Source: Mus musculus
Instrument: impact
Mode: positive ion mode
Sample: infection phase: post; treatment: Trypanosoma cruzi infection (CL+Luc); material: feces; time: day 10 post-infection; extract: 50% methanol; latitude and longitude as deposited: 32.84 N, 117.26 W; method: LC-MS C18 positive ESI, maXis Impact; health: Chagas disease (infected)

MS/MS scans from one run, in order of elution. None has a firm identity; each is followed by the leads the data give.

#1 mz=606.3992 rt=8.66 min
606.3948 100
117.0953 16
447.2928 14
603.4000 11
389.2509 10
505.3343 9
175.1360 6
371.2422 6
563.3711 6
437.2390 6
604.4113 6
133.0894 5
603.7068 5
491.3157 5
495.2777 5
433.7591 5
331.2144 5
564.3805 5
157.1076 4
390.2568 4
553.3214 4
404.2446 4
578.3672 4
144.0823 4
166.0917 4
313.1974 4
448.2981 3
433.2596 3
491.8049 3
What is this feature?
Mass differences fit C2H4 to 578.3672.

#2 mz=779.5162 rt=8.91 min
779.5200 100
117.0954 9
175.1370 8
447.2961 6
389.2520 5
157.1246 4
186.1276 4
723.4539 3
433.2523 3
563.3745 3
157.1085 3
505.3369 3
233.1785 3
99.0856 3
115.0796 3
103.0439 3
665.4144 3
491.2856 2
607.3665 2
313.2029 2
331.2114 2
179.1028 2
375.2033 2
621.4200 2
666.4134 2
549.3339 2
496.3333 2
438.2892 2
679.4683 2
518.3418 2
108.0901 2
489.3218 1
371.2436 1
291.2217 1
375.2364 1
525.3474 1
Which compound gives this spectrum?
Mass differences fit C4H8 to 723.4539.

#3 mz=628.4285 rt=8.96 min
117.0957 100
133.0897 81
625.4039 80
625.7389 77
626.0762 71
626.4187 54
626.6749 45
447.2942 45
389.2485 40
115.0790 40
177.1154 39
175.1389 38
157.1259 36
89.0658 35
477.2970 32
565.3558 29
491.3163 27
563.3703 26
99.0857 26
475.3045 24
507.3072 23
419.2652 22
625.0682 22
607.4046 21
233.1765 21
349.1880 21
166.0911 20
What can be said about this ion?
Likely siloxane background ion. A better scan would help confirm this. (p = 0.93)

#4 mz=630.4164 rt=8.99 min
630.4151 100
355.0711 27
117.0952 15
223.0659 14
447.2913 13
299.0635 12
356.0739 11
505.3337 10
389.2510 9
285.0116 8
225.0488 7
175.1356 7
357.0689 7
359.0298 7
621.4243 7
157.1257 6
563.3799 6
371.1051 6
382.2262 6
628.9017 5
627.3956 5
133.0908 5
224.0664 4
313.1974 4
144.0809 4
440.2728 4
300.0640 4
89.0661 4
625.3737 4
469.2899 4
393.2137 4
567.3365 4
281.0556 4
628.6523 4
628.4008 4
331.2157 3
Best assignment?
Likely siloxane background ion. (p = 0.95)

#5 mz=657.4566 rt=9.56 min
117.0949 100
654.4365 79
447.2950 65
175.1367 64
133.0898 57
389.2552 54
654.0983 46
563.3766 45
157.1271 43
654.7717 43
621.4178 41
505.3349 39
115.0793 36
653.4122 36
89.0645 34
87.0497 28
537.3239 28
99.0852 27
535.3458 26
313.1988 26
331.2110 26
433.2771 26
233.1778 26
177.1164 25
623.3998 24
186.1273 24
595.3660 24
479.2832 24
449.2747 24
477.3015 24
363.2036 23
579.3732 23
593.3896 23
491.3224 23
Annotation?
Best ion formula, uncertain: C34H66NaO10+. This spectrum alone may not be enough to confirm it. Much of the strong signal is not assigned to this ion.

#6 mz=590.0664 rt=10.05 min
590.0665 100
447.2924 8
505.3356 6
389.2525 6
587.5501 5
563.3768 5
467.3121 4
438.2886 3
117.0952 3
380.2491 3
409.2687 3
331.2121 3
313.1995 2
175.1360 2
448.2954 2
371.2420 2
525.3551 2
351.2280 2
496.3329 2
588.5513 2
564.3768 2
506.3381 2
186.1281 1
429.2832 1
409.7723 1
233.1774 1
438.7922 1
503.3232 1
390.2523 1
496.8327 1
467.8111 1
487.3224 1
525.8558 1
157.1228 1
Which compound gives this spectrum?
Likely inorganic or metal-containing ion. A better scan would help confirm this. (p = 0.77)

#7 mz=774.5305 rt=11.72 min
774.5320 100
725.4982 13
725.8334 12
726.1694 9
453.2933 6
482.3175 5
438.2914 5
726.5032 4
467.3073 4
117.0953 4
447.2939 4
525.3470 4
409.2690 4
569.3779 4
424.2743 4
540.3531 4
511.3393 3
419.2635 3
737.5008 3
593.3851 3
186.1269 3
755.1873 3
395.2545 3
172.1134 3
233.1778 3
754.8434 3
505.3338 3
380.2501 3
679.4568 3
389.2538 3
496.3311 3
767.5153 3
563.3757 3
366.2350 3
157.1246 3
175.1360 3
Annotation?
Not annotated.

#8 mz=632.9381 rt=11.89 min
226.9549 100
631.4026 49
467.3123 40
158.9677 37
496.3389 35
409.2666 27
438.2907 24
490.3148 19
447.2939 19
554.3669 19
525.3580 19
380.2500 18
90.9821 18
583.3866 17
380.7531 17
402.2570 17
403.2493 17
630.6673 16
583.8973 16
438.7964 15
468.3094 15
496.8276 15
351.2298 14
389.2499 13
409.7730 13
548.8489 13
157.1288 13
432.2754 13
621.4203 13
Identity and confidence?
Likely inorganic or metal-containing ion. A better scan would help confirm this. (p = 0.77)

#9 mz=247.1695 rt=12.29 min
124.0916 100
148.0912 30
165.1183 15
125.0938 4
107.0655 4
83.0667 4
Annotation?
Best ion formula, uncertain: C12H19N6+. A better scan would help confirm this. Much of the strong signal is not assigned to this ion.

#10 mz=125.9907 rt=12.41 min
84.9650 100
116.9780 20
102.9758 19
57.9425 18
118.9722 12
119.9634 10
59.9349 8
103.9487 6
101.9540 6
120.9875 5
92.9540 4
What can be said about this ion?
Likely inorganic or metal-containing ion. (p = 0.80)

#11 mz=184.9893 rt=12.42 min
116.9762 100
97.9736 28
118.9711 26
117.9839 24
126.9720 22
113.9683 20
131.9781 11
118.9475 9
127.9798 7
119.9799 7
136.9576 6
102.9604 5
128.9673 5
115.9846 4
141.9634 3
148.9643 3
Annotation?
Likely inorganic or metal-containing ion. (p = 0.80)

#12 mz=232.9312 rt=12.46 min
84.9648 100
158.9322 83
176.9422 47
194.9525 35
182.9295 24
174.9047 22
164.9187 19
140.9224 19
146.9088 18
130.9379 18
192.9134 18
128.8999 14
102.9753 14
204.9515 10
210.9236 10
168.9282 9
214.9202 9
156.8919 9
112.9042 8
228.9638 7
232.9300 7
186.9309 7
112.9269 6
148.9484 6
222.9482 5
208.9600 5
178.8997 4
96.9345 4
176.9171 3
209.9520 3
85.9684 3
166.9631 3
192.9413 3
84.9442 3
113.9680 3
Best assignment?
Likely inorganic or metal-containing ion. (p = 0.80)

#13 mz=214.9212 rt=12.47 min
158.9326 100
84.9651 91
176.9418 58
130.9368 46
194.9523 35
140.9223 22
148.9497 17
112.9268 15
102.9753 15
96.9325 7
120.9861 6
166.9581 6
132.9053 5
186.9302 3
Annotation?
Likely inorganic or metal-containing ion. (p = 0.80)

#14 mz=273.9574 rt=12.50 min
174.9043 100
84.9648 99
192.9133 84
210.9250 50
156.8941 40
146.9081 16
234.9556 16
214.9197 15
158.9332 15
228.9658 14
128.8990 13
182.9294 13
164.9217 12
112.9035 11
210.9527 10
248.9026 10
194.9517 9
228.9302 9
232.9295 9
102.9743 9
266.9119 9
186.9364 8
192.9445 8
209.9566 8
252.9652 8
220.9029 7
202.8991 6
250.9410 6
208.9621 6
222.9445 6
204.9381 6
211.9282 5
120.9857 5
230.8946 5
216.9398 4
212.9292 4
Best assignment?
Likely inorganic or metal-containing ion. (p = 0.80)

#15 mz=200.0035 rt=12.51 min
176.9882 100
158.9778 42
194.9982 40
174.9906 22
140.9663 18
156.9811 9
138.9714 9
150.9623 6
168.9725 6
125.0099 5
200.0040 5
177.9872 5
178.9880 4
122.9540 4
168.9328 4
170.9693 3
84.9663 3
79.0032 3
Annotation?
Likely inorganic or metal-containing ion. (p = 0.80)
